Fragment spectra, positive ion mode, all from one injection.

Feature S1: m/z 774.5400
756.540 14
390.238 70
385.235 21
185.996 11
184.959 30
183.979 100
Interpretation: Tentative composition C45H77NO7P+. A better scan would help confirm this. Retention 19.6 min.

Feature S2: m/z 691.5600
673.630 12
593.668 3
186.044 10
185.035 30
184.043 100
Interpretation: Reads as inorganic or metal-containing ion. A better scan would help confirm this. Estimated probability 0.68. Retention 16.9 min.

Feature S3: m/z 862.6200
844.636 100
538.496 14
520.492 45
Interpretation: The ion is C46H88NO13+. A better scan would help confirm this. Much of the strong signal is not assigned to this ion. Retention 18.0 min.

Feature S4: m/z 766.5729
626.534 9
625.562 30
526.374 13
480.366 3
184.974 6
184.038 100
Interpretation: Tentative composition C44H81NO7P+. A better scan would help confirm this. Retention 19.3 min.

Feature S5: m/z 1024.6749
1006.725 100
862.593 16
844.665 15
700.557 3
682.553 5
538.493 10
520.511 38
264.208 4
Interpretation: Tentative composition C52H98NO18+. A better scan would help confirm this. Much of the strong signal is not assigned to this ion. Retention 17.5 min.

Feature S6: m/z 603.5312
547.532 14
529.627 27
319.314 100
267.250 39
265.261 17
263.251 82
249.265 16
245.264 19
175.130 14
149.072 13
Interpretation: The ion is C39H71O4+. A better scan would help confirm this. Retention 16.7 min.

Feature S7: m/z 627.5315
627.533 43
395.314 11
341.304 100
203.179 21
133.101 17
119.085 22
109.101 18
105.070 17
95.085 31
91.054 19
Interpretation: Tentative composition C41H71O4+. Retention 16.6 min.
Assigned peaks: 91.054 C7H7+ | 95.085 C7H11+ | 105.070 C8H9+ | 109.101 C8H13+ | 119.085 C9H11+ | 133.101 C10H13+ | 203.179 C15H23+ | 341.304 C21H41O3+ | 395.314 C24H43O4+ | 627.533 C41H71O4+ precursor

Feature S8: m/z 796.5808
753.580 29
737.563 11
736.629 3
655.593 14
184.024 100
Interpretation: Tentative composition C45H83NO8P+. Retention 19.6 min.
Assigned peaks: 184.024 C7H6NO5+

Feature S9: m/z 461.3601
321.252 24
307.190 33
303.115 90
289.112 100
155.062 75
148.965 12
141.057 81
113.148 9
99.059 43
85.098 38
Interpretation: Tentative composition C29H49O4+. A better scan would help confirm this. Much of the strong signal is not assigned to this ion. Retention 16.4 min.

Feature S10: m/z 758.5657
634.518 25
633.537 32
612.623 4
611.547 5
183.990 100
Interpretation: Tentative composition C42H81NO8P+. Much of the strong signal is not assigned to this ion. Retention 19.8 min.

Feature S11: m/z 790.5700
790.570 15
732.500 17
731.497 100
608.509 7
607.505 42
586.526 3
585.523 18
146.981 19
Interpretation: C44H82NNaO7P+; most likely C44H82NO7P as [M+Na]+. No structure assigned. Class: Glycerophospholipids. Estimated probability 0.74. Retention 19.7 min.
Assigned peaks: 146.981 C2H5NaO4P+ | 585.523 C39H69O3+ | 731.497 C41H73NaO7P+ loss of C3H9N | 790.570 C44H82NNaO7P+ precursor

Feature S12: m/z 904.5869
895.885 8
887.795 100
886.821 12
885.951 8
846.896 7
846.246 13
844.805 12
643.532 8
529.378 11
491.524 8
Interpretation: Tentative composition C47H87NO13P+. Much of the strong signal is not assigned to this ion. Retention 16.7 min.

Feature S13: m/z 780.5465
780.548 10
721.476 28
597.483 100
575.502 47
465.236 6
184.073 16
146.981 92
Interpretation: C42H80NNaO8P+; most likely C42H80NO8P as [M+Na]+. No structure assigned. Estimated probability 0.83. Retention 18.8 min.
Assigned peaks: 146.981 C2H5NaO4P+ | 465.236 C23H39NaO6P+ | 575.502 C37H67O4+ | 721.476 C39H71NaO8P+ loss of C3H9N | 780.548 C42H80NNaO8P+ precursor

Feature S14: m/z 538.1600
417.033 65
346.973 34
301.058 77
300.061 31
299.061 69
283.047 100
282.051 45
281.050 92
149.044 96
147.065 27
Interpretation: Small ions: 149.044 C5H9O5+, 147.065 C6H11O4+. Retention 18.5 min.

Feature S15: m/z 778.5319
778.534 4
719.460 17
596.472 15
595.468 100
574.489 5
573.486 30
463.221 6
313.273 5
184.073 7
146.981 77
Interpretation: Tentative composition C42H78NNaO8P+. Class: Glycerophospholipids. Estimated probability 0.51. Retention 17.6 min.
Assigned peaks: 146.981 C2H5NaO4P+ | 313.273 C19H37O3+ | 463.221 C23H37NaO6P+ | 573.486 C37H65O4+ | 719.460 C39H69NaO8P+ loss of C3H9N | 778.534 C42H78NNaO8P+ precursor

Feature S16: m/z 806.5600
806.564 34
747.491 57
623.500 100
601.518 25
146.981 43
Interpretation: Probably PC 36:3, C44H82NO8P, as [M+Na]+. Estimated probability 0.83. Retention 19.3 min.
Assigned peaks: 146.981 C2H5NaO4P+ | 601.518 C39H69O4+ | 747.491 C41H73NaO8P+ loss of C3H9N | 806.564 C44H82NNaO8P+ precursor

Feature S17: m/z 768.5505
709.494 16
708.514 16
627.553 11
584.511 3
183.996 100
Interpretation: Tentative composition C43H79NO8P+. A better scan would help confirm this. Retention 17.5 min.

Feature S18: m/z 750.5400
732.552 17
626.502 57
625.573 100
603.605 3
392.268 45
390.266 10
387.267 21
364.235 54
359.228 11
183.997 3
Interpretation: Tentative composition C43H77NO7P+. Estimated probability 0.52. Retention 20.7 min.
Assigned peaks: 387.267 C28H35O+

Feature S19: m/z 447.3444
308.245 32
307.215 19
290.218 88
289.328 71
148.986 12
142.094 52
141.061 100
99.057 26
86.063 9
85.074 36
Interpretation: Tentative composition C28H47O4+. A better scan would help confirm this. Much of the strong signal is not assigned to this ion. Retention 16.5 min.

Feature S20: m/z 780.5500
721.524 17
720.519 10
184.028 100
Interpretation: The ion is C44H79NO8P+. Class: Glycerophospholipids. A better scan would help confirm this. Estimated probability 0.91. Retention 17.3 min.
Assigned peaks: 184.028 C8H9O3P+•

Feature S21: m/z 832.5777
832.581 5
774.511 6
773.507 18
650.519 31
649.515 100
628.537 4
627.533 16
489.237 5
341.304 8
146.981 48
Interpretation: The ion is C46H84NNaO8P+. Class: Glycerophospholipids. Estimated probability 0.91. Retention 20.4 min.
Assigned peaks: 146.981 C2H5NaO4P+ | 341.304 C21H41O3+ | 489.237 C25H39NaO6P+ | 627.533 C41H71O4+ | 773.507 C43H75NaO8P+ loss of C3H9N | 832.581 C46H84NNaO8P+ precursor

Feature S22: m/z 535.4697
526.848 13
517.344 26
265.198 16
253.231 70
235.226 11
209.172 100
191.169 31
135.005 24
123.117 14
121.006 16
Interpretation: The ion is C34H63O4+. A better scan would help confirm this. Retention 17.8 min.

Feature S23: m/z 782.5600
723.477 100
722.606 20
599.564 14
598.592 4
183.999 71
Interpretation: Tentative composition C42H82NNaO8P+. A better scan would help confirm this. Retention 18.7 min.

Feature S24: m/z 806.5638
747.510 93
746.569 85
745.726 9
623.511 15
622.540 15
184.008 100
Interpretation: Tentative composition C46H81NO8P+. A better scan would help confirm this. Retention 17.4 min.

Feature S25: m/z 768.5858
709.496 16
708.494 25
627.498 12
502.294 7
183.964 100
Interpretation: Probably PC 36:2, C44H84NO8P, as [M+H-H2O]+. Estimated probability 0.72. Retention 19.9 min.
Assigned peaks: 183.964 C2H3NO7P+

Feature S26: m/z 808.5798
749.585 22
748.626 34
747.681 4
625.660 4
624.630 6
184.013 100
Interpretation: Tentative composition C46H83NO8P+. Estimated probability 0.54. Retention 18.9 min.

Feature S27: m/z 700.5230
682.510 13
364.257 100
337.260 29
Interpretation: The ion is C39H75NO7P+. A better scan would help confirm this. Much of the strong signal is not assigned to this ion. Retention 20.2 min.

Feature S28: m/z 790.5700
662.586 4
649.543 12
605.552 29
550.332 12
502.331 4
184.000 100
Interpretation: Tentatively the lipid PC O-38:7 (C46H80NO7P, [M+H]+). Estimated probability 0.62. Retention 18.9 min.
Assigned peaks: 184.000 C3H7NO6P+ | 605.552 C42H71NO+• | 662.586 C45H76NO2+

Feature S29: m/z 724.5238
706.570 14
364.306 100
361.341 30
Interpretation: Tentative composition C41H75NO7P+. A better scan would help confirm this. Retention 20.0 min.

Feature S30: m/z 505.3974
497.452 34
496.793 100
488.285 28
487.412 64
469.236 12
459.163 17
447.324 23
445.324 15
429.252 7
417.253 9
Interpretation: Tentative composition C30H53N2O4+. A better scan would help confirm this. Much of the strong signal is not assigned to this ion. Retention 16.6 min.

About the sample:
Species: Homo sapiens
Instrument: LTQ Velos ETD
Clinical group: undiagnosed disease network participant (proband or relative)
Material: blood plasma
Method: LC-MS/MS lipidomics positive mode
Dataset: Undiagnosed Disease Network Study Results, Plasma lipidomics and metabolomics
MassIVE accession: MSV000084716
